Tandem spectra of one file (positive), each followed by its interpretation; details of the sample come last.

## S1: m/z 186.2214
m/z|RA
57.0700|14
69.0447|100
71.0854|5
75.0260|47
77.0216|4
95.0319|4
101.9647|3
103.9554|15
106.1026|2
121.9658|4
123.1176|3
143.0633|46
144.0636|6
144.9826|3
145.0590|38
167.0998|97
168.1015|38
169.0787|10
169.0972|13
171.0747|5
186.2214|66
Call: Ion formula probably C12H28N+. This scan alone may not settle the call. Much of the strong signal is not assigned to this ion. It comes off at 711 s.

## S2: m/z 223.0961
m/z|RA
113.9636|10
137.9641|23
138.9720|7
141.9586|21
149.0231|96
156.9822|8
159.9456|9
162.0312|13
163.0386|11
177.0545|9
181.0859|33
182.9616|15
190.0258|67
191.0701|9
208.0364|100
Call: Mass differences fit C2H2O to 181.0859. Composition C12H15O4+; not identified further. This scan alone may not settle the call. It comes off at 711 s.

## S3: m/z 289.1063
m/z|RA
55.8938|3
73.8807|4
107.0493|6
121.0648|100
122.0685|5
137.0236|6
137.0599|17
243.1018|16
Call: Mass differences fit CH2O2 to 243.1018. Main product ions: 243.1018 C15H15O3+, 137.0599 C8H9O2+, 137.0236 C7H5O3+, 121.0648 C8H9O+, 107.0493 C7H7O+. [M+H]+ of C16H16O5; a weak lead is 2',4',alpha-Trihydroxy-4-methoxydihydrochalcone, COc1ccc(CC(O)C(=O)c2ccc(O)cc2O)cc1 or something close to it. Confidence 0.52. It comes off at 712 s.
Chance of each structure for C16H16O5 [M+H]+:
2',4',alpha-Trihydroxy-4-methoxydihydrochalcone, COc1ccc(CC(O)C(=O)c2ccc(O)cc2O)cc1: 0.31
something else: 0.69

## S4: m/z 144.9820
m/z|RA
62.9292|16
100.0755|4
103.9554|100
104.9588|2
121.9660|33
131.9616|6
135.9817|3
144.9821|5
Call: Likely inorganic or metal-containing ion. Confidence 0.80. It comes off at 713 s.

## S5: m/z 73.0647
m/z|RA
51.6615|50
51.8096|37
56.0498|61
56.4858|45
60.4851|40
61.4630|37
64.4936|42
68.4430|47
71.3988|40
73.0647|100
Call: Ion formula probably C4H9O+. This scan alone may not settle the call. Much of the strong signal is not assigned to this ion. It comes off at 715 s.

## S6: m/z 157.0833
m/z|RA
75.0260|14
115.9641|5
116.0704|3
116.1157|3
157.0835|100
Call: Ion formula probably C6H14NaO3+. Another ion of the same compound would help confirm this. It comes off at 716 s.

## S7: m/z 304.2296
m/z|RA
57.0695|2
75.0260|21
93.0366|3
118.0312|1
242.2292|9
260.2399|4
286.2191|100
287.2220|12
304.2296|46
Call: Mass differences fit H2O to 286.2191. Candidate ion formulas, none certain: C16H34NO2S+, score 0.47. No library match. It comes off at 717 s.

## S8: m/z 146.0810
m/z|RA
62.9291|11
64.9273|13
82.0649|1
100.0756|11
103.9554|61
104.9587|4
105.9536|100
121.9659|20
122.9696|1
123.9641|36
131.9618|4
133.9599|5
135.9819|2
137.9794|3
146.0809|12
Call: Mass differences fit CH2O2 to 100.0756. Ion formula probably C6H12NO3+. Much of the strong signal is not assigned to this ion. It comes off at 717 s.

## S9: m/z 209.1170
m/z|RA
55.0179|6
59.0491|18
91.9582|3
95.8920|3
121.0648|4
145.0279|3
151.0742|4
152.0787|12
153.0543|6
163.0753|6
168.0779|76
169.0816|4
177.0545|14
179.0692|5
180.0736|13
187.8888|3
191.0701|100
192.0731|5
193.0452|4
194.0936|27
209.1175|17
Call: Fragments: 163.0753 C10H11O2+, 153.0543 C8H9O3+, 59.0491 C3H7O+. C12H17O3+; most likely C12H16O3 as [M+H]+. No structure assigned. It comes off at 718 s.

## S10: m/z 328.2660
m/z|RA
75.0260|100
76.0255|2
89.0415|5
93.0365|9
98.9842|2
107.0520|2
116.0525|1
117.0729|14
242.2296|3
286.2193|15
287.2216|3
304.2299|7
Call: Mass differences fit C3H6 to 286.2193. Candidate ion formulas, none certain: C19H38NOS+, score 0.26. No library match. It comes off at 721 s.

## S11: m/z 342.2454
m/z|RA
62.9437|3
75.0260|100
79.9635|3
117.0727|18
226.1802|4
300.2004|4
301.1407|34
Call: Ion formula probably C19H36NO2S+. This scan alone may not settle the call. Confidence 0.77. It comes off at 723 s.

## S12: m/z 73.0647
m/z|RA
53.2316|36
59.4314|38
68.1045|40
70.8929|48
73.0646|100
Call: Composition C4H9O+; not identified further. This scan alone may not settle the call. Much of the strong signal is not assigned to this ion. It comes off at 725 s.

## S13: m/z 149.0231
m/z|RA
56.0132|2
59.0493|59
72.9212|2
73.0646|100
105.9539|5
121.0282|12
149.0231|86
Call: Mass differences fit CO to 121.0282. No formula scored well. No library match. It comes off at 726 s.

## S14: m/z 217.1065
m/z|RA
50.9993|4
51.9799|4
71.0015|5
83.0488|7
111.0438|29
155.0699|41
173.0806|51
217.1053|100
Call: Ion formula probably C9H14N4NaO+. This scan alone may not settle the call. It comes off at 727 s.

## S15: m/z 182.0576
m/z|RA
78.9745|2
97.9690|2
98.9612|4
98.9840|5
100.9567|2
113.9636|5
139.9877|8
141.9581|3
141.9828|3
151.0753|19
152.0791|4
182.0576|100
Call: Likely inorganic or metal-containing ion. This scan alone may not settle the call. Confidence 0.78. It comes off at 729 s.

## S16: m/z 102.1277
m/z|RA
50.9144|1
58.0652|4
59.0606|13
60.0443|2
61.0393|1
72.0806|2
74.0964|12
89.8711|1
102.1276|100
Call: Mass differences fit C2H4 to 74.0964. Peaks explained: 74.0964 C4H12N+, 72.0806 C4H10N+, 58.0652 C3H8N+. Composition C6H16N+; not identified further. Likely class: Organonitrogen compounds. Confidence 0.97. It comes off at 731 s.

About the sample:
Listed for the study as a whole: Aspergillaceae sp., Meruliaceae sp.
Mass spectrometer: Q Exactive Plus
Study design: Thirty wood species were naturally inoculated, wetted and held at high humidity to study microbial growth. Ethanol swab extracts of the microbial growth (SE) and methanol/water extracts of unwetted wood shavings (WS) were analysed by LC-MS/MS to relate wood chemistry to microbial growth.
Material: unwetted wood shavings
Extract: 50/50 methanol/water
Study: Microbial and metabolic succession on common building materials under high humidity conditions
